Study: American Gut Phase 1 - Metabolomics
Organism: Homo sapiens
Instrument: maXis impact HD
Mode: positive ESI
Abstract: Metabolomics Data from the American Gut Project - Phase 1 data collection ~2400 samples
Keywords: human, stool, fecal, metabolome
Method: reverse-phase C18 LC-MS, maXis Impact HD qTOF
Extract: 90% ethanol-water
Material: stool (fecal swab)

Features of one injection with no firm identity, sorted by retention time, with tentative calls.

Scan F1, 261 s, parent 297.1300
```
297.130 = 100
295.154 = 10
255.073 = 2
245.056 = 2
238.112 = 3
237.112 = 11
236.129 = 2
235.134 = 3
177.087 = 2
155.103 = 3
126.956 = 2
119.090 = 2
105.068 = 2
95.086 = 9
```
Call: Ion formula C13H22NaO6+; adduct and structure open. A better scan would help confirm this.

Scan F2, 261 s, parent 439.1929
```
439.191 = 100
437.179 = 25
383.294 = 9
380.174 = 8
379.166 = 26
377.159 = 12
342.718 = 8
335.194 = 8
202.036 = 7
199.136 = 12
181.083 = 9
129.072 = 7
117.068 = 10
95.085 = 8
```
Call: Best ion formula, uncertain: C20H32NaO9+. A better scan would help confirm this.

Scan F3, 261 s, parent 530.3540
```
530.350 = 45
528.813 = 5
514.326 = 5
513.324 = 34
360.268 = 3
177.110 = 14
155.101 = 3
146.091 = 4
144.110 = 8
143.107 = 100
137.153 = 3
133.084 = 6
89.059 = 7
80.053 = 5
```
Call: Likely formula C24H48O11 ([M+NH4]+, ion C24H52NO11+). Class: Fatty Acyls. A better scan would help confirm this.
Possible structures for C24H48O11 [M+NH4]+ (probability): CCCCCC(=O)OCCOCCOCCOCCOCCOCCOCCOCCOCCO, p=0.39 | CCC(C)CC(=O)OCCOCCOCCOCCOCCOCCOCCOCCOCCO (in silico), p=0.06 | none of these, p=0.55
Peak formulas, by exact mass: 530.350 precursor | 513.324 C24H49O11+ | 143.107 C8H15O2+ | 89.059 C4H9O2+

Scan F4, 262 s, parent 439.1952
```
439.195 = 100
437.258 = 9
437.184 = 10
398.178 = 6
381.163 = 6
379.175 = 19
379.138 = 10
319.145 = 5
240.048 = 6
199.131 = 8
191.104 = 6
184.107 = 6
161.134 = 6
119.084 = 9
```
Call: Best ion formula, uncertain: C20H32NaO9+. A better scan would help confirm this.

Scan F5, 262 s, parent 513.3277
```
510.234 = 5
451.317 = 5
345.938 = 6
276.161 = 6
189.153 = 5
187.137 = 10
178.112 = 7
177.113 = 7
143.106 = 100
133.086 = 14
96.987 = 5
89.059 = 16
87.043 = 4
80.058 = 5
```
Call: Best ion formula, uncertain: C24H49O11+.
Peak formulas, by exact mass: 143.106 C8H15O2+ | 133.086 C6H13O3+ | 89.059 C4H9O2+ | 87.043 C4H7O2+

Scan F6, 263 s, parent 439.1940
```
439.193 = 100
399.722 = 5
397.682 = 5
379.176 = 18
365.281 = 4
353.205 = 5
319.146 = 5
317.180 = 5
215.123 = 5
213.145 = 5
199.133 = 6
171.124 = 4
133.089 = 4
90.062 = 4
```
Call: Best ion formula, uncertain: C20H32NaO9+. A better scan would help confirm this.

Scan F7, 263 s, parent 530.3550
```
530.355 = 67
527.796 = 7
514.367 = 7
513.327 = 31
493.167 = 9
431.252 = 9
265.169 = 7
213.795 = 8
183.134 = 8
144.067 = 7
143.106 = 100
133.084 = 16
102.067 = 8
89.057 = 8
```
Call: [M+NH4]+ of C24H48O11; best candidate, uncertain: CCCCCC(=O)OCCOCCOCCOCCOCCOCCOCCOCCOCCO. A better scan would help confirm this.
Possible structures for C24H48O11 [M+NH4]+ (probability): CCCCCC(=O)OCCOCCOCCOCCOCCOCCOCCOCCOCCO, p=0.65 | none of these, p=0.35
Peak formulas, by exact mass: 530.355 precursor | 513.327 C24H49O11+ | 143.106 C8H15O2+

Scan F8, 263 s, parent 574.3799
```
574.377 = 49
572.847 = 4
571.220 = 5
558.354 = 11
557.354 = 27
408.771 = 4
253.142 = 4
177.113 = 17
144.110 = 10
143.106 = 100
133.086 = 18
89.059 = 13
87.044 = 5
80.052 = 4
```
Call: [M+NH4]+ of C26H52O12; best candidate, uncertain: CCCCCC(=O)OCCOCCOCCOCCOCCOCCOCCOCCOCCOCCO. Class: Fatty Acyls.
Possible structures for C26H52O12 [M+NH4]+ (probability): CCCCCC(=O)OCCOCCOCCOCCOCCOCCOCCOCCOCCOCCO, p=0.67 | CCC(C)(C)C(=O)OCCOCCOCCOCCOCCOCCOCCOCCOCCOCCO, p=0.04 | none of these, p=0.29
Peak formulas, by exact mass: 574.377 precursor | 557.354 C26H53O12+ | 253.142 C14H21O4+ | 143.106 C8H15O2+ | 133.086 C6H13O3+ | 89.059 C4H9O2+ | 87.044 C4H7O2+

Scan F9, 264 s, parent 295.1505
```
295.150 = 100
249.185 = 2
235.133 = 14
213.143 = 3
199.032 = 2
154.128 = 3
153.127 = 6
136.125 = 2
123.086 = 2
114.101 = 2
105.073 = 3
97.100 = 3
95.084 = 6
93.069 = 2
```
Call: Best ion formula, uncertain: C14H24NaO5+. A better scan would help confirm this.

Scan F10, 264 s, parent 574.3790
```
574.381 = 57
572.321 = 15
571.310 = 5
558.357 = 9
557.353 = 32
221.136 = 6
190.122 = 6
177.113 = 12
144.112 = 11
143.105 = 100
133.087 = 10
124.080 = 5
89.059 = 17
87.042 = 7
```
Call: Ion formula C26H56NO12+; adduct and structure open. A better scan would help confirm this. Much of the strong signal is not assigned to this ion.

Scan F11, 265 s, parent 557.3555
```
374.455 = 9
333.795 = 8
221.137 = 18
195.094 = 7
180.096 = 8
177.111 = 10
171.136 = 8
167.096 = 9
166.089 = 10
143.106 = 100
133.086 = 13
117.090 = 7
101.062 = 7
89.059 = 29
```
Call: Ion formula C26H53O12+; adduct and structure open. A better scan would help confirm this.
Peak formulas, by exact mass: 221.137 C10H21O5+ | 143.106 C8H15O2+ | 133.086 C6H13O3+ | 89.059 C4H9O2+

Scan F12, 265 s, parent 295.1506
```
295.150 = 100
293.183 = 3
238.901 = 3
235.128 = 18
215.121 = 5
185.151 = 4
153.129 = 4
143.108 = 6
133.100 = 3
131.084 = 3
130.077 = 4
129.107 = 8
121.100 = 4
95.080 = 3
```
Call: Ion formula C14H24NaO5+; adduct and structure open. A better scan would help confirm this.

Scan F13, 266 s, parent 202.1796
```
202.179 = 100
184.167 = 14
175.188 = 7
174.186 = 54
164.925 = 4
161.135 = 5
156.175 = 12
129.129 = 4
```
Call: Ion formula C11H24NO2+; adduct and structure open. A better scan would help confirm this.

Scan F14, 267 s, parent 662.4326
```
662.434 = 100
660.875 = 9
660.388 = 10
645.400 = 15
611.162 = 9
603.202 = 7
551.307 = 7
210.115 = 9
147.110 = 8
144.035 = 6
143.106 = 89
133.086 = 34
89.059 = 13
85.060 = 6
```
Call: Best ion formula, uncertain: C30H64NO14+.
Peak formulas, by exact mass: 662.434 precursor | 143.106 C8H15O2+ | 133.086 C6H13O3+ | 89.059 C4H9O2+

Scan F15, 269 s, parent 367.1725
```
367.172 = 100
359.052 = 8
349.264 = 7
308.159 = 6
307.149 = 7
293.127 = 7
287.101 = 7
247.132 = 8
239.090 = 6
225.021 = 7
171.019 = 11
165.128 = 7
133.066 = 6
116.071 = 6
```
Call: Best ion formula, uncertain: C17H28NaO7+. A better scan would help confirm this.

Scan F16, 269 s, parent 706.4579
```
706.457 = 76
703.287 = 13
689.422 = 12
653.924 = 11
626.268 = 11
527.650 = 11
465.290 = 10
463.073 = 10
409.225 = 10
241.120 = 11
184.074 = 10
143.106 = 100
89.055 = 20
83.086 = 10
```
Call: Best ion formula, uncertain: C32H68NO15+. A better scan would help confirm this.

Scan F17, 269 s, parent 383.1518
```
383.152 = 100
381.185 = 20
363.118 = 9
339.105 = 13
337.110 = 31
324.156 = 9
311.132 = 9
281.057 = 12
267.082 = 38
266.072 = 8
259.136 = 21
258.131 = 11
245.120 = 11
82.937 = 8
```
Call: Likely formula C22H23ClN2O2 ([M+H]+, ion C22H24ClN2O2+).

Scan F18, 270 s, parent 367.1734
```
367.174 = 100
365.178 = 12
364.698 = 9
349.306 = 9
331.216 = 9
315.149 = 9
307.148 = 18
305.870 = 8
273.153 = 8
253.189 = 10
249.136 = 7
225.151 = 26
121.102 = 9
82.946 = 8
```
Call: Best ion formula, uncertain: C17H28NaO7+. A better scan would help confirm this.

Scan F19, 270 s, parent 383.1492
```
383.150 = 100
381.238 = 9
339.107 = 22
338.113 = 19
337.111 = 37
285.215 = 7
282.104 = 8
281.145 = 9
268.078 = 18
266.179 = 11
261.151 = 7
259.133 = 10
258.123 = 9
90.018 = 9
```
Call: Ion formula C22H24ClN2O2+; adduct and structure open. A better scan would help confirm this.

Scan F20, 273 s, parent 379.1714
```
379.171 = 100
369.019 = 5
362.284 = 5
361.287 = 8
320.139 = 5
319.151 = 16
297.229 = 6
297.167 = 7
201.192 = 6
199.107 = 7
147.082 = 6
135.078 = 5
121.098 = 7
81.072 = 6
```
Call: Ion formula C18H28NaO7+; adduct and structure open. A better scan would help confirm this.

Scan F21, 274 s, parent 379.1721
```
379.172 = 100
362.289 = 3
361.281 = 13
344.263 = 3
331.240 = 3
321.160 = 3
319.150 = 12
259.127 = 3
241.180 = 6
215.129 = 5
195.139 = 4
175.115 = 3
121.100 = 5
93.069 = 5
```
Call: Ion formula C18H28NaO7+; adduct and structure open. A better scan would help confirm this.

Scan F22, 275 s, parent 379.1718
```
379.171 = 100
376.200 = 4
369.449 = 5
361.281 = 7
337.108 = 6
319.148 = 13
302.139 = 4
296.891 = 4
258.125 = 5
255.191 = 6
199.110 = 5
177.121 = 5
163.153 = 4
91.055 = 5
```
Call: Ion formula C18H28NaO7+; adduct and structure open. A better scan would help confirm this.

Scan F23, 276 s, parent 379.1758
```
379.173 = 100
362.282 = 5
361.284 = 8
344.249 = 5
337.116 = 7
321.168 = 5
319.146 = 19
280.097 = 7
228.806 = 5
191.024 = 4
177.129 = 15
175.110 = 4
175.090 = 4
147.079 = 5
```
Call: Best ion formula, uncertain: C20H27O7+. A better scan would help confirm this.

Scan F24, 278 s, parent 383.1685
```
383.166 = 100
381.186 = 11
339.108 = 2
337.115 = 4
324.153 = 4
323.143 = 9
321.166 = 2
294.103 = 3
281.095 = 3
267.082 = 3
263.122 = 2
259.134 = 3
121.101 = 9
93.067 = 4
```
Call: Best ion formula, uncertain: C17H28NaO8+. A better scan would help confirm this.

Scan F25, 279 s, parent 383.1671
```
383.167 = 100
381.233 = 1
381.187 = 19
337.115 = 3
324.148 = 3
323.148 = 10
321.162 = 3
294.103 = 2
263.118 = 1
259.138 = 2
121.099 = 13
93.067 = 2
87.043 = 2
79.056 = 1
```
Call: Best ion formula, uncertain: C17H28NaO8+. A better scan would help confirm this.

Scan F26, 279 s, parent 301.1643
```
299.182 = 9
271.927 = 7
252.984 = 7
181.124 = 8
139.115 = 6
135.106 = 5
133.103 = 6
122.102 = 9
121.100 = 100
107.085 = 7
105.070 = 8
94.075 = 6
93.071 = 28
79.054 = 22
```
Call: Ion formula C15H25O6+; adduct and structure open. A better scan would help confirm this.

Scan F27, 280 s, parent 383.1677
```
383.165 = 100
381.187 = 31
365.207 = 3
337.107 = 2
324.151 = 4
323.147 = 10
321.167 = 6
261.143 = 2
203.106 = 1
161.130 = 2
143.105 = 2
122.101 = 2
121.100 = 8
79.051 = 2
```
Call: Best ion formula, uncertain: C17H28NaO8+. A better scan would help confirm this.

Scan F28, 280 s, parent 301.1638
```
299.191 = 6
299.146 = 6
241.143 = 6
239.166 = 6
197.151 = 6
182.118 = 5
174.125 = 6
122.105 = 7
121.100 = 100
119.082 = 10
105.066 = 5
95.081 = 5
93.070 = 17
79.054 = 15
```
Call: Ion formula C15H25O6+; adduct and structure open. A better scan would help confirm this. Much of the strong signal is not assigned to this ion.

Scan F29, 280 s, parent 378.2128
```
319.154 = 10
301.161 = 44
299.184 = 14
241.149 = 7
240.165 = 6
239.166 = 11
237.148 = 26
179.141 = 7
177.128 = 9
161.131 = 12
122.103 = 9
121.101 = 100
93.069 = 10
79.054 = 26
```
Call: Ion formula C17H32NO8+; adduct and structure open. A better scan would help confirm this.
Peak formulas, by exact mass: 299.184 C16H27O5+ | 237.148 C14H21O3+ | 177.128 C12H17O+ | 121.101 C9H13+ | 93.069 C7H9+ | 79.054 C6H7+
